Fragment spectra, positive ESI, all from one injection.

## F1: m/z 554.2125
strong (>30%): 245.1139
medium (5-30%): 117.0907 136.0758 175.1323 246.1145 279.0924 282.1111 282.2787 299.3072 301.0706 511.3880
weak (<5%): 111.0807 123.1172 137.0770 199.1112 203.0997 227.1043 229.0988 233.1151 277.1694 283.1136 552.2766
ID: Ion formula probably C29H36N3O4S2+. (p = 0.58). Retention 7.1 min.
Annotated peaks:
111.0807 C7H11O+
117.0907 C6H13O2+
136.0758 C8H10NO+
175.1323 C9H19O3+
199.1112 C14H15O+
227.1043 C7H19N2O4S+
245.1139 C11H21N2S2+
277.1694 C19H21N2+
282.1111 C17H16NO3+
301.0706 C17H17OS2+
Structure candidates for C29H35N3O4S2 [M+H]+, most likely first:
CC(C)(C)OC(=O)CC1CCC(c2ccc(C(=O)Nc3nnc(CS(=O)Cc4ccccc4)s3)cc2)CC1: 19%
CS(=O)C(c1ccccc1)c1nnc(NC(=O)c2ccc(C3CCC(CC(=O)OC(C)(C)C)CC3)cc2)s1: 9%
other: 72%

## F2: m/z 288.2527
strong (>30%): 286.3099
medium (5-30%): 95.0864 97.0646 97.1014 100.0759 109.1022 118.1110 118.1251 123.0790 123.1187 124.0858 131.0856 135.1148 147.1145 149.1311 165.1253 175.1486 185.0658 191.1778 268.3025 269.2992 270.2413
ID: Ion formula probably C16H34NO3+. Much of the strong signal is not assigned to this ion. Retention 7.3 min.

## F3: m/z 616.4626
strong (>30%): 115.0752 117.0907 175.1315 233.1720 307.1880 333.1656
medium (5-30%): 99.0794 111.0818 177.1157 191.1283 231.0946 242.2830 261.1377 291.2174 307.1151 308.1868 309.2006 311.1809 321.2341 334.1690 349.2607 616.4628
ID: Ion formula probably C30H66NO11+. (p = 0.58). Retention 7.4 min.
Annotated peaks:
99.0794 C6H11O+
115.0752 C6H11O2+
117.0907 C6H13O2+
175.1315 C9H19O3+
191.1283 C9H19O4+
242.2830 C16H36N+
291.2174 C15H31O5+
307.1880 C18H27O4+
616.4628 C30H66NO11+ (precursor)

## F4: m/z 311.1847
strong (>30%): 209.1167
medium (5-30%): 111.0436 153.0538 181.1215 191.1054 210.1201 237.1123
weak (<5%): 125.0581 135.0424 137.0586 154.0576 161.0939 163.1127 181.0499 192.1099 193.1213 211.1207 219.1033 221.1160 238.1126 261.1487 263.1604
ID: Likely formula C17H26O5 ([M+H]+, ion C17H27O5+). (p = 0.90). Retention 7.4 min.
Annotated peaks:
111.0436 C6H7O2+
153.0538 C8H9O3+ loss of C9H18O2
181.1215 C11H17O2+ loss of C6H10O3
191.1054 C12H15O2+ loss of C5H12O3
209.1167 C12H17O3+ loss of C5H10O2
237.1123 C13H17O4+ loss of C4H10O

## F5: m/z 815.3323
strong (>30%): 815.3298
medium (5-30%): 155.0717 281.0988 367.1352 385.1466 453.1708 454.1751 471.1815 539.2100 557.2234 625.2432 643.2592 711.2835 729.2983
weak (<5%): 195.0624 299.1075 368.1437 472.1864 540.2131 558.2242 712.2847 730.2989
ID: Likely CC(O)CC(=O)OC(C)CC(=O)OC(C)CC(=O)OC(C)CC(=O)OC(C)CC(=O)OC(C)CC(=O)OC(C)CC(=O)OC(C)CC(=O)OC(C)CC(=O)O (C36H56O19, [M+Na]+). Class: Carboxylic acids and derivatives. (p = 0.75). Retention 7.4 min.
Annotated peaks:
195.0624 C8H12NaO4+
281.0988 C12H18NaO6+
453.1708 C20H30NaO10+
729.2983 C34H49O17+ loss of C2H7NaO2
815.3298 C36H56NaO19+ (precursor)
Structure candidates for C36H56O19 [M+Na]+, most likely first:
CC(O)CC(=O)OC(C)CC(=O)OC(C)CC(=O)OC(C)CC(=O)OC(C)CC(=O)OC(C)CC(=O)OC(C)CC(=O)OC(C)CC(=O)OC(C)CC(=O)O: 75%
other: 25%

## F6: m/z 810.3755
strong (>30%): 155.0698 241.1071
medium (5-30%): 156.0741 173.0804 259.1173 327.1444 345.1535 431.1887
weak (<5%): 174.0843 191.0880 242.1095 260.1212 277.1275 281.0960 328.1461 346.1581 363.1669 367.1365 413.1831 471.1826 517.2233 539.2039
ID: Likely CC(O)CC(=O)OC(C)CC(=O)OC(C)CC(=O)OC(C)CC(=O)OC(C)CC(=O)OC(C)CC(=O)OC(C)CC(=O)OC(C)CC(=O)OC(C)CC(=O)O (C36H56O19, [M+NH4]+). Class: Carboxylic acids and derivatives. (p = 0.73). Retention 7.4 min.
Annotated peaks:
155.0698 C8H11O3+
173.0804 C8H13O4+
241.1071 C12H17O5+
259.1173 C12H19O6+
277.1275 C12H21O7+
327.1444 C16H23O7+
345.1535 C16H25O8+
431.1887 C20H31O10+
Structure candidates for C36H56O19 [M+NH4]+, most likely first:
CC(O)CC(=O)OC(C)CC(=O)OC(C)CC(=O)OC(C)CC(=O)OC(C)CC(=O)OC(C)CC(=O)OC(C)CC(=O)OC(C)CC(=O)OC(C)CC(=O)O: 73%
other: 27%

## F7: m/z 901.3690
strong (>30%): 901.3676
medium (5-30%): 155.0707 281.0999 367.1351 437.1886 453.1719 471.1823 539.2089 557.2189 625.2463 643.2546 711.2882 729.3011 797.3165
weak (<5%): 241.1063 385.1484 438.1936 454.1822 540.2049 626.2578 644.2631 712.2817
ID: Likely CC(O)CC(=O)OC(C)CC(=O)OC(C)CC(=O)OC(C)CC(=O)OC(C)CC(=O)OC(C)CC(=O)OC(C)CC(=O)OC(C)CC(=O)OC(C)CC(=O)OC(C)CC(=O)O (C40H62O21, [M+Na]+). Class: Carboxylic acids and derivatives. (p = 0.72). Retention 7.6 min.
Annotated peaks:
155.0707 C8H11O3+
241.1063 C12H17O5+
367.1351 C16H24NaO8+
385.1484 C18H25O9+
540.2049 C22H36O15+•
901.3676 C40H62NaO21+ (precursor)
Structure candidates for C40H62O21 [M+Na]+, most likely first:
CC(O)CC(=O)OC(C)CC(=O)OC(C)CC(=O)OC(C)CC(=O)OC(C)CC(=O)OC(C)CC(=O)OC(C)CC(=O)OC(C)CC(=O)OC(C)CC(=O)OC(C)CC(=O)O: 72%
other: 28%

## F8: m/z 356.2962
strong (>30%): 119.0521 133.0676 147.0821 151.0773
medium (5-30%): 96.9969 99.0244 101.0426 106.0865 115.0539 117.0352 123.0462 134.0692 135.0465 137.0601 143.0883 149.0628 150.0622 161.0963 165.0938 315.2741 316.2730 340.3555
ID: Low-mass fragments fit 137.0601 C8H9O2+, 115.0539 C9H7+, 106.0865 C4H12NO2+. Retention 7.8 min.

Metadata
Organism or sample type: Staphylococcus aureus
MS platform: maXis
Strain: JE2
Medium: BHI liquid medium
Setting: anaerobic culture
Method: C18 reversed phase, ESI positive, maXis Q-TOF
Treatment: monoculture
Material: culture supernatant XAD16 extract
Title: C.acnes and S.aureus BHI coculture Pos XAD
